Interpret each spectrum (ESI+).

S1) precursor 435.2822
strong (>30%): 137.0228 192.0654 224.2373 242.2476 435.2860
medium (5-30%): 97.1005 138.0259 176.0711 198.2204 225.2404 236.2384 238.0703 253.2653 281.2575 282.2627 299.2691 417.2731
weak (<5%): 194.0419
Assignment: Tentative composition C24H39N2O5+. It comes off at 11.5 min.
Peak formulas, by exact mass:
m/z 97.1005 C7H13+
m/z 137.0228 C7H5O3+
m/z 176.0711 C10H10NO2+
m/z 192.0654 C10H10NO3+
m/z 194.0419 C9H8NO4+
m/z 198.2204 C13H28N+
m/z 224.2373 C15H30N+
m/z 236.2384 C16H30N+
m/z 238.0703 C11H12NO5+
m/z 242.2476 C15H32NO+
m/z 253.2653 C16H33N2+
m/z 281.2575 C17H33N2O+
m/z 417.2731 C24H37N2O4+
m/z 435.2860 C24H39N2O5+ (precursor)

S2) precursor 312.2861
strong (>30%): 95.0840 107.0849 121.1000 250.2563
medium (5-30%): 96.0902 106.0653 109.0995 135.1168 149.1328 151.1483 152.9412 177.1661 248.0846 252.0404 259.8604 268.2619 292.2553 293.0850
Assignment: Tentative composition C19H38NO2+. It comes off at 11.0 min.
Peak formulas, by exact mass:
m/z 95.0840 C7H11+
m/z 106.0653 C7H8N+
m/z 107.0849 C8H11+
m/z 109.0995 C8H13+
m/z 121.1000 C9H13+
m/z 135.1168 C10H15+
m/z 149.1328 C11H17+
m/z 151.1483 C11H19+
m/z 268.2619 C17H34NO+

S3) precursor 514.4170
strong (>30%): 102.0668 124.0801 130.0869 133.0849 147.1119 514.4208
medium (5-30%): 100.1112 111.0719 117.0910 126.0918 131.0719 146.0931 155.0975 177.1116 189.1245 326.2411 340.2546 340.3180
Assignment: C28H56N3O5+; most likely C28H55N3O5 as [M+H]+. No structure assigned. It comes off at 9.7 min.
Peak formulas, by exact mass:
m/z 100.1112 C6H14N+
m/z 117.0910 C6H13O2+
m/z 126.0918 C7H12NO+
m/z 130.0869 C6H12NO2+
m/z 147.1119 C6H15N2O2+
m/z 326.2411 C17H32N3O3+
m/z 340.2546 C18H34N3O3+
m/z 340.3180 C21H42NO2+
m/z 514.4208 C28H56N3O5+ (precursor)
Possible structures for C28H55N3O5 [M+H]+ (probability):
CCCCCCCCCCCCCC(O)CC(=O)NC(C(=O)NC(CCCCN)C(=O)O)C(C)CC (in silico): 0.06
CCCCCCCCCCCCCC(O)CC(=O)NC(CC(C)C)C(=O)NC(CCCCN)C(=O)O (in silico): 0.04
none of these: 0.90

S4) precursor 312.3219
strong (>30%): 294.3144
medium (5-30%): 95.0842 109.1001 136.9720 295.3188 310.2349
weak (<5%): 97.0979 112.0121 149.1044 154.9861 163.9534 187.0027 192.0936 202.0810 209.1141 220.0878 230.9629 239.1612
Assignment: C20H42NO+; most likely C20H41NO as [M+H]+. No structure assigned. It comes off at 10.5 min.
Peak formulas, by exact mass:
m/z 95.0842 C7H11+
m/z 109.1001 C8H13+
m/z 294.3144 C20H40N+

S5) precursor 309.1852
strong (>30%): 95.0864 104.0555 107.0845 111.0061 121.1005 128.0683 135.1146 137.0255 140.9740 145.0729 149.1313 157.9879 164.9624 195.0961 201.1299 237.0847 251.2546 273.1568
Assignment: Fragments with one fitting formula: 95.0864 C7H11+. It comes off at 11.2 min.

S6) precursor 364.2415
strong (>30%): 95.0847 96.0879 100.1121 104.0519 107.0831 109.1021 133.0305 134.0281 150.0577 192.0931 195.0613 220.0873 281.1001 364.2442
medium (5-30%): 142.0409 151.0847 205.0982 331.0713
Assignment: Tentative composition C19H35NNaO4+. Another ion of the same compound would help confirm this. Much of the strong signal is not assigned to this ion. It comes off at 9.7 min.

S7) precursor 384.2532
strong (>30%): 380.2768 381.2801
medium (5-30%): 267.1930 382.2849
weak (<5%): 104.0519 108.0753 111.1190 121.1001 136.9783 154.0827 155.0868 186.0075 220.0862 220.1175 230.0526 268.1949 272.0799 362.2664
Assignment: The ion is C21H38NO3S+. Another ion of the same compound would help confirm this. Much of the strong signal is not assigned to this ion. It comes off at 10.9 min.

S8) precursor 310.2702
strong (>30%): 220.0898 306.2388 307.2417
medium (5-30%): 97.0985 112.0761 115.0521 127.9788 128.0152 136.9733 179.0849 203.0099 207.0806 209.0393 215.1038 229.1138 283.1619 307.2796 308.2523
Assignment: Unknown. It comes off at 10.3 min.

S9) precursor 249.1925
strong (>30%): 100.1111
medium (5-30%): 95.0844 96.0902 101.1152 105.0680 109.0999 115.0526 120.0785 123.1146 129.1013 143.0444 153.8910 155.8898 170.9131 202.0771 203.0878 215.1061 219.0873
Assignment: Fragments with one fitting formula: 100.1111 C6H14N+. Ranked ion formulas (unconfirmed): C15H25N2O+ (score 0.11, explains 50%). It comes off at 9.4 min.

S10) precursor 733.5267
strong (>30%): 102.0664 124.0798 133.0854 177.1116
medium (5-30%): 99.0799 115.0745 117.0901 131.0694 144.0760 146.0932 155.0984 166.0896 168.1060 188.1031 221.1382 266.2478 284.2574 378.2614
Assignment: C40H74N2NaO8+; most likely C20H37NO4 as [2M+Na]+. No structure assigned. Another ion of the same compound would help confirm this. It comes off at 10.3 min.
Peak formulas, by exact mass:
m/z 99.0799 C6H11O+
m/z 115.0745 C6H11O2+
m/z 117.0901 C6H13O2+
m/z 131.0694 C6H11O3+
m/z 144.0760 C8H11NNa+
m/z 146.0932 C8H13NNa+
m/z 188.1031 C10H15NNaO+
m/z 266.2478 C17H32NO+
m/z 284.2574 C17H34NO2+

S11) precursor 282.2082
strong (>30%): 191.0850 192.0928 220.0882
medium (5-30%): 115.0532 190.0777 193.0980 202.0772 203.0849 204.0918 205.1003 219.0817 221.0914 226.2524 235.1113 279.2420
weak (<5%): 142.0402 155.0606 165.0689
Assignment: Probably not a sample metabolite as such: calcium adduct ion, CaC15H32NO+. It comes off at 11.4 min.

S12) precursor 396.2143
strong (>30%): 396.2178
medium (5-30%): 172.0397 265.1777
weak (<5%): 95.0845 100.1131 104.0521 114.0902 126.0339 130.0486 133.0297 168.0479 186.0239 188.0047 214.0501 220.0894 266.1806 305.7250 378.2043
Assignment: Ranked ion formulas (unconfirmed): C16H34N3O6S+ (score 0.24, explains 96%). It comes off at 9.8 min.

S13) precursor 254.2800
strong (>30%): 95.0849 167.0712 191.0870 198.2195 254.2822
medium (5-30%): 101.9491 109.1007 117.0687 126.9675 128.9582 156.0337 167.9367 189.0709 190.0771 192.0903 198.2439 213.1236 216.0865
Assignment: Losses from the precursor: C4H8 to 198.2195. It comes off at 10.1 min.

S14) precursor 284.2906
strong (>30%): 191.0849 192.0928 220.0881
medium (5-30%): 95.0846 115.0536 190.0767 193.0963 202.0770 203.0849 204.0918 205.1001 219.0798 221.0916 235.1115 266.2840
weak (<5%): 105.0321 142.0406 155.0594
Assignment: Tentative composition C18H38NO+. A better scan would help confirm this. Much of the strong signal is not assigned to this ion. It comes off at 9.9 min.

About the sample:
Source: Photorhabdus or Xenorhabdus
MS platform: impact
Preparation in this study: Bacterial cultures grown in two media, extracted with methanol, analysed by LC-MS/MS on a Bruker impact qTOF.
Material: bacterial culture extract
Extract: methanol
Method: Bruker impact qTOF LC-MS/MS
Title: PhotoXeno Thai screen
